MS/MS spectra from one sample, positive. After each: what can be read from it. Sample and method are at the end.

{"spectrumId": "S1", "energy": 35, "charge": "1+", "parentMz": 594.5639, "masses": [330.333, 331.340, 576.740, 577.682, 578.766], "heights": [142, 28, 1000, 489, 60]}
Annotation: Reads as inorganic or metal-containing ion. (p = 0.65). Retention 105.0 min.

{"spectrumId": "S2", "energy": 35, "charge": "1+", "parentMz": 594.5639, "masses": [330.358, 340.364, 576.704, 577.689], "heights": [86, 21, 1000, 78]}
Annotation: Reads as inorganic or metal-containing ion. This scan alone may not settle the call. (p = 0.78). Retention 105.0 min.

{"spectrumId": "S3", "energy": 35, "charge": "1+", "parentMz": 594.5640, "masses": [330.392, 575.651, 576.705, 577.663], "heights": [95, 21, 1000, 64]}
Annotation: Reads as inorganic or metal-containing ion. This scan alone may not settle the call. (p = 0.78). Retention 104.9 min.

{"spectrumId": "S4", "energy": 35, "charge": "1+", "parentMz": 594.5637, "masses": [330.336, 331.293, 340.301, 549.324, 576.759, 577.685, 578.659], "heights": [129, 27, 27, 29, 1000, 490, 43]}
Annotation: Reads as inorganic or metal-containing ion. This scan alone may not settle the call. (p = 0.78). Retention 105.0 min.

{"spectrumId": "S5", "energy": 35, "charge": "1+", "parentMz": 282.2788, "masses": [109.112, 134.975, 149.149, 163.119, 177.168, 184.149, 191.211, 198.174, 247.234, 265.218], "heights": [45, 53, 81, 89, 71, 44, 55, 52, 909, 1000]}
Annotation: Tentative composition C18H36NO+. Some main peaks are unassigned, so the spectrum may be mixed. Retention 104.9 min.

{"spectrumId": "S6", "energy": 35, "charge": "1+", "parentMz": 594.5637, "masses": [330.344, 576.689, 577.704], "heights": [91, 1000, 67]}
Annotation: Reads as inorganic or metal-containing ion. This scan alone may not settle the call. (p = 0.78). Retention 104.9 min.

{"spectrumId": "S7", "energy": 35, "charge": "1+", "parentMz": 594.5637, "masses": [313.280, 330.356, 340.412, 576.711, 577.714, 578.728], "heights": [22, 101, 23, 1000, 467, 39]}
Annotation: Reads as inorganic or metal-containing ion. (p = 0.80). Retention 104.9 min.

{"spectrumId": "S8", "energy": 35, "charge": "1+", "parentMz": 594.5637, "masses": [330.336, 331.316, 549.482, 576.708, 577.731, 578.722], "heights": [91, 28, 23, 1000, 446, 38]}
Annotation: Reads as inorganic or metal-containing ion. (p = 0.65). Retention 105.0 min.

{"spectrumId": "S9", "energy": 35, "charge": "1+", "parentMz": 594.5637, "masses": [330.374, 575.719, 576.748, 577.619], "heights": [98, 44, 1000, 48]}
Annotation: Reads as inorganic or metal-containing ion. (p = 0.65). Retention 105.0 min.

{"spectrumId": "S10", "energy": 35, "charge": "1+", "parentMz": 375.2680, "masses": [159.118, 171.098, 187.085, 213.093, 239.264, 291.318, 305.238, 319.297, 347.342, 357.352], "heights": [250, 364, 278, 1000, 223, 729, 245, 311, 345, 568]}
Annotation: Unknown. Retention 105.0 min.

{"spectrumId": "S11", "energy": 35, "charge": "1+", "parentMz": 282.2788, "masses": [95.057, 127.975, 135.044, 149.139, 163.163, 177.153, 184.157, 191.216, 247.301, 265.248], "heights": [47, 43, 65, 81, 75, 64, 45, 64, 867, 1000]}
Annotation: Tentative composition C18H36NO+. Retention 104.9 min.

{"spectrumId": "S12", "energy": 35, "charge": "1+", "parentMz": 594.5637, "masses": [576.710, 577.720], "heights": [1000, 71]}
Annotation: Reads as inorganic or metal-containing ion. (p = 0.65). Retention 104.9 min.

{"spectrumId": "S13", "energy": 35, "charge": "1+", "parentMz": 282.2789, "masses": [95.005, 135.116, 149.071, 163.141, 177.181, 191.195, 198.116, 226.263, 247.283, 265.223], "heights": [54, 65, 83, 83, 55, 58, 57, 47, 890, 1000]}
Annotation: Tentative composition C18H36NO+. Some main peaks are unassigned, so the spectrum may be mixed. Retention 104.9 min.

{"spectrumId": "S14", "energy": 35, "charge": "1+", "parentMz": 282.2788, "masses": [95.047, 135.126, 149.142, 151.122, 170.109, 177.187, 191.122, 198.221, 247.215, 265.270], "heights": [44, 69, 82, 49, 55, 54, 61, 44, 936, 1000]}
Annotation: Tentative composition C18H36NO+. Some main peaks are unassigned, so the spectrum may be mixed. Retention 105.0 min.

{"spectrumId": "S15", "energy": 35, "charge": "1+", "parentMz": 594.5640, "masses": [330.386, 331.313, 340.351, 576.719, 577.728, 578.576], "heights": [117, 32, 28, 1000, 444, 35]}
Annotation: Reads as inorganic or metal-containing ion. This scan alone may not settle the call. (p = 0.78). Retention 104.9 min.

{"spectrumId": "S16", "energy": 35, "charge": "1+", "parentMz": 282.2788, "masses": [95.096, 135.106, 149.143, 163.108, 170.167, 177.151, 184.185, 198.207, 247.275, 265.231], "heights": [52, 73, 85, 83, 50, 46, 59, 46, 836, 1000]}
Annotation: Tentative composition C18H36NO+. This scan alone may not settle the call. Some main peaks are unassigned, so the spectrum may be mixed. Retention 105.0 min.

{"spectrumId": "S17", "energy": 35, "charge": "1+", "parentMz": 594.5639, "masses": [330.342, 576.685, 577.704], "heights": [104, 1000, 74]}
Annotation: Reads as inorganic or metal-containing ion. This scan alone may not settle the call. (p = 0.78). Retention 104.9 min.

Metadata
Listed for the study as a whole: Petroselinum crispum, blank sample
MS platform: LTQ-FT (Thermo Fisher Scientific)
Sample: treatment: cultivation shelf grown; tissue: root; organism: Petroselinum crispum; cultivar: Paramount
Data set: LC-MS analysis of parsley
Accession: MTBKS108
